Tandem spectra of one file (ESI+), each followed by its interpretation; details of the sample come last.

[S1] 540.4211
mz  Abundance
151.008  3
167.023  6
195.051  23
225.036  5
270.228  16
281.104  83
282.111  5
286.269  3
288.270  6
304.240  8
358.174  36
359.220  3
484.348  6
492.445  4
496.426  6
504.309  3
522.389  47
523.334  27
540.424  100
Best ion formula, uncertain: C31H58NO6+. A better scan would help confirm this. RT 22.8 min.

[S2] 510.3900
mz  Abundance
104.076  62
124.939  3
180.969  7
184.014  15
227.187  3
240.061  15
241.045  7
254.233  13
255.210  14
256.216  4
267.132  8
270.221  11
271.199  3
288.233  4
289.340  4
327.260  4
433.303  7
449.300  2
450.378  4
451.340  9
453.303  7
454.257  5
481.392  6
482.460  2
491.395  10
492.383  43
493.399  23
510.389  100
Best ion formula, uncertain: C26H57NO6P+. A better scan would help confirm this. RT 23.2 min.

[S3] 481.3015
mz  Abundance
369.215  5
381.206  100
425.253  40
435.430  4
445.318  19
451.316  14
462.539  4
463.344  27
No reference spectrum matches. Ranked ion formulas (unconfirmed): C29H41N2O4+, score 0.33. RT 23.4 min.

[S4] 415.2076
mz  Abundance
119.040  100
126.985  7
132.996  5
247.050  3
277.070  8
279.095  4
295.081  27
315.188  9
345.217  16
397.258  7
Best ion formula, uncertain: C24H31O6+. A better scan would help confirm this. Much of the strong signal is not assigned to this ion. RT 23.2 min.

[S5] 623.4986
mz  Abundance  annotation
201.116  3
237.098  3
265.184  6
266.193  9
267.178  5
281.118  6
319.270  3
337.209  52
339.252  100  C20H35O4+
340.012  22
341.000  9
414.248  9
511.140  3
539.291  4
553.257  3
567.299  10
605.377  8
606.379  5
615.168  4
Likely formula C41H68O5 ([M+H-H2O]+, ion C41H67O4+). Class: Glycerolipids. A better scan would help confirm this. Confidence 0.88. RT 23.5 min.

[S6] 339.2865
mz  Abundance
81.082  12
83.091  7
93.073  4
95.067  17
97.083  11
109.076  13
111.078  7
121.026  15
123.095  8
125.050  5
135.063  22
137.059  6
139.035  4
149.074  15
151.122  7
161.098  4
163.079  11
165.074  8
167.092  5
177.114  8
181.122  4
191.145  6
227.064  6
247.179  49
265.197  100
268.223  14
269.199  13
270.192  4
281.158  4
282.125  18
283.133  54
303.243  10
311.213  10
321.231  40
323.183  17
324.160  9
Composition C21H39O3+; not identified further. A better scan would help confirm this. Much of the strong signal is not assigned to this ion. RT 23.7 min.

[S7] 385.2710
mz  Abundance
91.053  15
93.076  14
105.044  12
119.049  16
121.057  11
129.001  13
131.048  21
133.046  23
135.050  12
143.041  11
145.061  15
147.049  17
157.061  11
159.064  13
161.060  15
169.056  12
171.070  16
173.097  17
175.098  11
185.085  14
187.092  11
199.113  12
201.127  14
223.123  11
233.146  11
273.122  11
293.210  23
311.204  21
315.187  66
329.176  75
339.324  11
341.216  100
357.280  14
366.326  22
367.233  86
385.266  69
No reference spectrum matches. No formula scored well. Low-mass fragments fit 105.044 C6H5N2+, 91.053 C7H7+. RT 23.6 min.

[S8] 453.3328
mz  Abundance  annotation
195.087  10
311.180  3
340.197  3
341.196  14
353.201  4
367.260  100  C25H35O2+ loss of C5H10O
369.238  3
383.202  5
397.222  26
415.302  6
435.310  5
Best ion formula, uncertain: C30H45O3+. A better scan would help confirm this. Confidence 0.76. RT 23.1 min.

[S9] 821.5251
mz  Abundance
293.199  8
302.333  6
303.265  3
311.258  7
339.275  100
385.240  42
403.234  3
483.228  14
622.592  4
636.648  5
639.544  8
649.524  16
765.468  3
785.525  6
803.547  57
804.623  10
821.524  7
Best ion formula, uncertain: C46H78O10P+. A better scan would help confirm this. Much of the strong signal is not assigned to this ion. RT 23.7 min.

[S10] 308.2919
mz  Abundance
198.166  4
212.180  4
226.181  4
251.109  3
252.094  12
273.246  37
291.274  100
Best ion formula, uncertain: C20H38NO+. A better scan would help confirm this. Much of the strong signal is not assigned to this ion. RT 23.1 min.

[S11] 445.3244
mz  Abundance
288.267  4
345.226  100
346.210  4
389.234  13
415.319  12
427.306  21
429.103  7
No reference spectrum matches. Ranked ion formulas (unconfirmed): C23H45N2O6+, score 0.11. RT 22.9 min.

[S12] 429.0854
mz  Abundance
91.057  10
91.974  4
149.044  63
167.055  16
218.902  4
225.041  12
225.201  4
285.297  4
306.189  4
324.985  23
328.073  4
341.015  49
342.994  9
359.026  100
Likely siloxane background ion. Confidence 0.95. RT 23.1 min.

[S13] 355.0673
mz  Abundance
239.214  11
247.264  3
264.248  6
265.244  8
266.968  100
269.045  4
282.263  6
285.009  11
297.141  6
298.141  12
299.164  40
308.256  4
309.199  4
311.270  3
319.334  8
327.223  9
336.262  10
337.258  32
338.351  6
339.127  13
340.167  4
Likely siloxane background ion. A better scan would help confirm this. Confidence 0.93. RT 23.6 min.

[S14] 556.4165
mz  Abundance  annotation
115.074  14  C6H11O2+
155.105  4
169.085  4  C9H13O3+
181.084  7  C10H13O3+
183.101  5  C10H15O3+
197.079  10  C10H13O4+
213.111  4  C11H17O4+
241.105  14  C12H17O5+
256.261  6  C16H34NO+
270.277  7  C17H36NO+
297.167  100  C16H25O5+
304.282  7  C17H38NO3+
556.416  46  C31H58NO7+ precursor
Best ion formula, uncertain: C31H58NO7+. Confidence 0.64. RT 22.7 min.

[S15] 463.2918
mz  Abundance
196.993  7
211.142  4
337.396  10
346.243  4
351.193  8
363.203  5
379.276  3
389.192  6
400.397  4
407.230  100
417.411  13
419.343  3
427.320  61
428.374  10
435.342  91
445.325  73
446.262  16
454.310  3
Best ion formula, uncertain: C29H39N2O3+. RT 22.9 min.

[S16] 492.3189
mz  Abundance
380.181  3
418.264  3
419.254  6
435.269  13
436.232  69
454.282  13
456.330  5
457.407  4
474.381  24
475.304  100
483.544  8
Best ion formula, uncertain: C28H47NO4P+. Another ion of the same compound would help confirm this. Much of the strong signal is not assigned to this ion. RT 22.6 min.

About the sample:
Sample origin: Homo sapiens
Mass spectrometer: LTQ Orbitrap Velos
Preparation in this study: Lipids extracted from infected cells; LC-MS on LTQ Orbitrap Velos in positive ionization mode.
Run details: strain: 2B4; material: cells; method: lipidomics, positive ionization, LTQ Orbitrap Velos; time: 24 h post-infection; dose: MOI 5; treatment: mock infection
Dataset: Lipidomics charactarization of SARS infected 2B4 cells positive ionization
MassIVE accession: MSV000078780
